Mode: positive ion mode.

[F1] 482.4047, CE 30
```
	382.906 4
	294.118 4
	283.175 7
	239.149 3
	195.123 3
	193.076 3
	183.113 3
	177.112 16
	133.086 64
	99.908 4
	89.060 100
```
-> Ion C25H56NO7+, likely [M+NH4]+ of C25H52O7; structure open. Class: Organooxygen compounds. RT = 5.6 min.
Annotated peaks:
m/z 283.175 C12H27O7+
Ranked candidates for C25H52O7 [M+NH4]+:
CCCCCCCCCCCCCOCCOCCOCCOCCOCCOCCO, p=0.27
CCCCCCCCCCCC(C)OCCOCCOCCOCCOCCOCCO (in silico), p=0.08
other, p=0.65

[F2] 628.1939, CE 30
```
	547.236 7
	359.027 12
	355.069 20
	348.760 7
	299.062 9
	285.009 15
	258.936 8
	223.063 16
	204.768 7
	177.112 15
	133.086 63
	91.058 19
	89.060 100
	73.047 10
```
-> Reads as siloxane background ion. A better scan would help confirm this. The spectrum may be mixed. RT = 5.6 min

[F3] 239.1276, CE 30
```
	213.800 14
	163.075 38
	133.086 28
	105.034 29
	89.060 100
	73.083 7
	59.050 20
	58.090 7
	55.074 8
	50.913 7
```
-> Ion C13H19O4+, likely [M+H]+ of C13H18O4; structure open. A better scan would help confirm this. The spectrum may be mixed. RT = 5.6 min.
Annotated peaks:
m/z 163.075 C10H11O2+ (C3H8O2 lost)
m/z 133.086 C6H13O3+
m/z 105.034 C7H5O+
m/z 89.060 C4H9O2+
m/z 59.050 C3H7O+

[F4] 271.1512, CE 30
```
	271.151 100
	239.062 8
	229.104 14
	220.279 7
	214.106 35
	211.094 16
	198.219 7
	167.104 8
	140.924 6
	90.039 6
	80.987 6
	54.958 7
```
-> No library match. No formula scored well. Losses from the precursor: C3H6 to 229.104. RT = 5.5 min

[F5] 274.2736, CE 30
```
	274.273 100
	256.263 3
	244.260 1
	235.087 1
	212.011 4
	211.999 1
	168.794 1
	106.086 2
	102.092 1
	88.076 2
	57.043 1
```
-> The ion is C16H36NO2+. RT = 5.6 min

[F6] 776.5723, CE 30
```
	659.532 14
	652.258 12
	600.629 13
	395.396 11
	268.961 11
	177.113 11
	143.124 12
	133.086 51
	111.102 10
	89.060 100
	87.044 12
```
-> Best ion formula, uncertain: C38H82NO14+. RT = 5.5 min.
Annotated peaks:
m/z 177.113 C8H17O4+
m/z 133.086 C6H13O3+
m/z 89.060 C4H9O2+
m/z 87.044 C4H7O2+
Ranked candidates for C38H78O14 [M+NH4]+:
CCCCCCCCCCCCOCCOCCOCCOCCOCCOCCOCCOCCOCCOCCOCCOCCOCCO, p=0.27
other, p=0.73

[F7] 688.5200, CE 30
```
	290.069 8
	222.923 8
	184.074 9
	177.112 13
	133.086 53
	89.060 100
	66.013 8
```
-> [M+NH4]+ of C34H70O12; a weak lead is CCCCCCCCCCCCOCCOCCOCCOCCOCCOCCOCCOCCOCCOCCOCCO or something close to it. Class: Organooxygen compounds. RT = 5.6 min.
Annotated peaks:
m/z 177.112 C8H17O4+
m/z 133.086 C6H13O3+
m/z 89.060 C4H9O2+
Ranked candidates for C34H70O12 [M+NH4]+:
CCCCCCCCCCCCOCCOCCOCCOCCOCCOCCOCCOCCOCCOCCOCCO, p=0.39
other, p=0.61

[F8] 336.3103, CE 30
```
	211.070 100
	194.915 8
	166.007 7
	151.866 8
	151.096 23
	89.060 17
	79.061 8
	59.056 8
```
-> Best ion formula, uncertain: C18H42NO4+. A better scan would help confirm this. Much of the strong signal is not assigned to this ion. RT = 5.5 min

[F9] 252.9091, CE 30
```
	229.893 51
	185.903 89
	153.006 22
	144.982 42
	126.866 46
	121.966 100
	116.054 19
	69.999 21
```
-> Reads as inorganic or metal-containing ion. RT = 5.5 min

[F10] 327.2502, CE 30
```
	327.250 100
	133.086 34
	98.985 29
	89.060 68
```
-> Best ion formula, uncertain: C17H36NaO4+. The spectrum may be mixed. RT = 5.6 min

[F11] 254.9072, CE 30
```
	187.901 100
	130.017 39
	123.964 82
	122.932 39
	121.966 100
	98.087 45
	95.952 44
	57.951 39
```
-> Reads as inorganic or metal-containing ion. RT = 5.5 min

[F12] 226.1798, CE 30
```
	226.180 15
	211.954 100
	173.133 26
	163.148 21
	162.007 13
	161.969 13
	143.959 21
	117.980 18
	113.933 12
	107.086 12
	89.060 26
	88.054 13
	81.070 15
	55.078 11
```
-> Best ion formula, uncertain: C13H24NO2+. This ion alone may not settle the call. Much of the strong signal is not assigned to this ion. The spectrum may be mixed. RT = 5.5 min

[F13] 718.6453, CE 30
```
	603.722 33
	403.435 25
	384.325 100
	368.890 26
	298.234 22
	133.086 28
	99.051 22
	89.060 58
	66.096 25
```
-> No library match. No formula scored well. By mass alone: 133.086 C6H13O3+, 89.060 C4H9O2+. RT = 5.5 min

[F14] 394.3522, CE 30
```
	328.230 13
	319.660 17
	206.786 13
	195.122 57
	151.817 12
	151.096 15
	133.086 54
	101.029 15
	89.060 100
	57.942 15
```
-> Best ion formula, uncertain: C21H48NO5+. This spectrum alone may not be enough to confirm it. RT = 5.6 min.
Annotated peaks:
m/z 195.122 C8H19O5+
m/z 151.096 C6H15O4+
Ranked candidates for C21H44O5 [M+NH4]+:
2-[2-[2-(2-tridecoxyethoxy)ethoxy]ethoxy]ethanol, CCCCCCCCCCCCCOCCOCCOCCOCCO, p=0.11
other, p=0.89

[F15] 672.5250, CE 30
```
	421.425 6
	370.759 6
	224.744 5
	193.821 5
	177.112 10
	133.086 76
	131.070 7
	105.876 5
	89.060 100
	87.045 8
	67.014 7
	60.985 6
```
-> Ion C34H74NO11+, likely [M+NH4]+ of C34H70O11; structure open. Class: Organooxygen compounds. RT = 5.5 min.
Annotated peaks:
m/z 177.112 C8H17O4+
m/z 133.086 C6H13O3+
m/z 131.070 C6H11O3+
m/z 89.060 C4H9O2+
m/z 87.045 C4H7O2+
Ranked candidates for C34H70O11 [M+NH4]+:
CCCCCCCCCCCCCCOCCOCCOCCOCCOCCOCCOCCOCCOCCOCCO, p=0.28
CCCCCCCCCCCCC(C)OCCOCCOCCOCCOCCOCCOCCOCCOCCOCCO (in silico), p=0.05
other, p=0.67

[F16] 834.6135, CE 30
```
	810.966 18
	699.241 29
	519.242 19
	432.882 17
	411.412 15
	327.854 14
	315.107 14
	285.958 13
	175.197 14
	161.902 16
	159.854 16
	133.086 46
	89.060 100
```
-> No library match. No formula scored well. By mass alone: 133.086 C6H13O3+, 89.060 C4H9O2+. RT = 5.6 min

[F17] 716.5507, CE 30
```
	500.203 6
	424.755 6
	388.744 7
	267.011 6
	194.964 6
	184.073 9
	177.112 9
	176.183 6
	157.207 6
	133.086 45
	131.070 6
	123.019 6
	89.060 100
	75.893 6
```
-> [M+NH4]+ of C36H74O12; a weak lead is CCCCCCCCCCCCCCOCCOCCOCCOCCOCCOCCOCCOCCOCCOCCOCCO or something close to it. Class: Organooxygen compounds. RT = 5.6 min.
Annotated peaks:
m/z 177.112 C8H17O4+
m/z 133.086 C6H13O3+
m/z 131.070 C6H11O3+
m/z 89.060 C4H9O2+
Ranked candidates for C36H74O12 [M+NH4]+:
CCCCCCCCCCCCCCOCCOCCOCCOCCOCCOCCOCCOCCOCCOCCOCCO, p=0.36
other, p=0.64

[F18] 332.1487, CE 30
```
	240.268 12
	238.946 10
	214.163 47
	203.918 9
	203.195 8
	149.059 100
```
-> Best ion formula, uncertain: C18H22NO5+. RT = 5.5 min.
Annotated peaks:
m/z 149.059 C9H9O2+

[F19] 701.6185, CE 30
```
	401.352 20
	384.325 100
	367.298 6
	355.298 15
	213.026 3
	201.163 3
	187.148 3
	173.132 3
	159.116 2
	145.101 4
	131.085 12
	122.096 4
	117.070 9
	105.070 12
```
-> Best ion formula, uncertain: C44H81N2O4+. Class: Fatty Acyls. RT = 5.6 min.
Annotated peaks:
m/z 145.101 C11H13+
m/z 131.085 C10H11+
m/z 122.096 C8H12N+
m/z 117.070 C9H9+
m/z 105.070 C8H9+
Ranked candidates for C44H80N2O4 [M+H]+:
CCCCCCC(O)CCCCCCCCCCC(=O)NCc1cccc(CNC(=O)CCCCCCCCCCC(O)CCCCCC)c1, p=0.33
other, p=0.67

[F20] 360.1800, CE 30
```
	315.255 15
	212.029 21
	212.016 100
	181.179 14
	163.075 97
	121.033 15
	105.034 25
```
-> Best ion formula, uncertain: C20H26NO5+. This ion alone may not settle the call. Much of the strong signal is not assigned to this ion. RT = 5.5 min

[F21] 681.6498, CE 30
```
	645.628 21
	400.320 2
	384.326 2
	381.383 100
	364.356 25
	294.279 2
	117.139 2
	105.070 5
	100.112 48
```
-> The ion is C42H85N2O4+. RT = 5.6 min

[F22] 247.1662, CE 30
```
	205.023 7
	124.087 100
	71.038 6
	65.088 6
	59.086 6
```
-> Possibly a dimer of the ion at 124.087. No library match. Ranked ion formulas (unconfirmed): C12H19N6+, score 0.65. Assuming C12H19N6+: fragment formulas: 124.087 C6H10N3+, 59.086 C4H11+. RT = 5.6 min

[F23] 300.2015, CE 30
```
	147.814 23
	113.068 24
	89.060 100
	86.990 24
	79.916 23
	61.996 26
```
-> Best ion formula, uncertain: C12H30NO7+. This ion alone may not settle the call. RT = 5.6 min

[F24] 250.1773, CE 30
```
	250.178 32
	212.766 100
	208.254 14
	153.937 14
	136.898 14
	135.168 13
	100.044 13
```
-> The ion is C13H25NNaO2+. This ion alone may not settle the call. Much of the strong signal is not assigned to this ion. RT = 5.6 min

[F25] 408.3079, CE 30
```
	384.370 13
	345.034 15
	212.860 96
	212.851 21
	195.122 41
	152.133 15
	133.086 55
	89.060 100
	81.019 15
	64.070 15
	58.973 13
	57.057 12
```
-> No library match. No formula scored well. By mass alone: 133.086 C6H13O3+, 89.060 C4H9O2+. The spectrum may be mixed. RT = 5.6 min

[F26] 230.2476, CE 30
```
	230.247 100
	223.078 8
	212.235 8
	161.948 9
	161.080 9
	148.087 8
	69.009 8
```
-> Best ion formula, uncertain: C14H32NO+. A better scan would help confirm this. The spectrum may be mixed. RT = 5.5 min

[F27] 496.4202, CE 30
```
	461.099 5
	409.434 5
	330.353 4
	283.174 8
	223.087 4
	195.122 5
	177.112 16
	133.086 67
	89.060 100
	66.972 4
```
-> Ion C26H58NO7+, likely [M+NH4]+ of C26H54O7; structure open. Class: Organooxygen compounds. RT = 5.6 min.
Annotated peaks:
m/z 195.122 C8H19O5+
Ranked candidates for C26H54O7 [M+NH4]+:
3,6,9,12,15,18-Hexaoxadotriacontan-1-ol, CCCCCCCCCCCCCCOCCOCCOCCOCCOCCOCCO, p=0.30
CCCCCCCCCCCCC(C)OCCOCCOCCOCCOCCOCCO (in silico), p=0.07
other, p=0.63

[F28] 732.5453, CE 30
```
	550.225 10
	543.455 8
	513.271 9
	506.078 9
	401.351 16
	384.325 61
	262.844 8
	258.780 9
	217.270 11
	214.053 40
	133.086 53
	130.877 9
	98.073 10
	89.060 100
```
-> Ion C36H78NO13+, likely [M+NH4]+ of C36H74O13; structure open. The spectrum may be mixed. RT = 5.5 min.
Annotated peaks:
m/z 133.086 C6H13O3+
m/z 89.060 C4H9O2+
Ranked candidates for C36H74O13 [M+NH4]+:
CCCCCCCCCCCCOCCOCCOCCOCCOCCOCCOCCOCCOCCOCCOCCOCCO, p=0.38
CCCCCCCOCCOCCOCCOCCOCCOCCOCCOCCOCCOCCOCCOCCOCCCCC, p=0.05
CCCCCCOCCOCCOCCOCCOCCOCCOCCOCCOCCOCCOCCOCCOCCCCCC, p=0.04
CCCCCCCCOCCOCCOCCOCCOCCOCCOCCOCCOCCOCCOCCOCCOCCCC, p=0.04
other, p=0.49

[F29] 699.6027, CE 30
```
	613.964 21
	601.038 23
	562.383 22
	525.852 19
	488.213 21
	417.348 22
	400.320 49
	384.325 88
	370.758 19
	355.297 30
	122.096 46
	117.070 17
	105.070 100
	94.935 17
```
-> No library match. No formula scored well. By mass alone: 122.096 C8H12N+, 117.070 C9H9+, 105.070 C8H9+. RT = 5.5 min

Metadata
Mass spectrometer: Thermo Q Exactive HF-X Orbitrap
Preparation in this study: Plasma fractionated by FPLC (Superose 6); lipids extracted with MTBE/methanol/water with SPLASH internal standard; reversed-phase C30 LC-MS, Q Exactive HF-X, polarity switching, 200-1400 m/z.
Run details: run type: pooled QC; method: reversed phase C30, polarity switching; sample source: Plasma VLDL Fraction; material: Blood (plasma); chromatography: Reversed phase; Thermo Accucore C30 (150 x 2.1 mm, 2.6 µm)
Title: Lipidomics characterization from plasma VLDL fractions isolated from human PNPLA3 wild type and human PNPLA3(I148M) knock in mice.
